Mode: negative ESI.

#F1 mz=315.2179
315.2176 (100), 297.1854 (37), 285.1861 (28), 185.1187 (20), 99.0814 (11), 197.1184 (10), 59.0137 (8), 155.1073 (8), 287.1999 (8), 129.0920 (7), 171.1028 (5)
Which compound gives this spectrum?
Fragments with one fitting formula: 171.1028 C9H15O3-, 129.0920 C7H13O2-, 99.0814 C6H11O-, 59.0137 C2H3O2-. Collision energy 27.5.

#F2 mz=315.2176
315.2190 (100, precursor), 197.1186 (55, C11H17O3- (loss of C6H14O2)), 71.0138 (35, C3H3O2-), 59.0137 (30, C2H3O2-), 215.1282 (26), 101.0244 (21, C4H5O3-), 85.0294 (18, C4H5O2-), 113.0244 (15, C5H5O3-), 297.1857 (15), 89.0242 (13, C3H5O3-), 157.0865 (12, C8H13O3- (loss of C9H18O2)), 73.0293 (11, C3H5O2-), 99.0814 (11, C6H11O-), 169.1237 (11, C10H17O2- (loss of C7H14O3)), 153.1281 (6, C10H17O- (loss of C7H14O4)), 161.0453 (5, C6H9O5- (loss of C11H22)), 111.0812 (5, C7H11O-), 83.0138 (4, C4H3O2-), 95.0138 (4, C5H3O2-), 113.0972 (4, C7H13O-), 188.1745 (3), 151.1125 (3, C10H15O- (loss of C7H16O4))
Best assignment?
Likely the lipid FA 17:1;O3 (C17H32O5, [M-H]-). (p = 0.71). Collision energy 27.5.

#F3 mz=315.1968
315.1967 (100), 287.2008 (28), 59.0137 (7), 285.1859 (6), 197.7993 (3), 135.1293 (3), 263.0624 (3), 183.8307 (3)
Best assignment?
Composition C20H27O3-; not identified further. Collision energy 27.5.

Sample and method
Organism listed for the study: Selaginella moellendorffii
Instrument: Q Exactive
Project: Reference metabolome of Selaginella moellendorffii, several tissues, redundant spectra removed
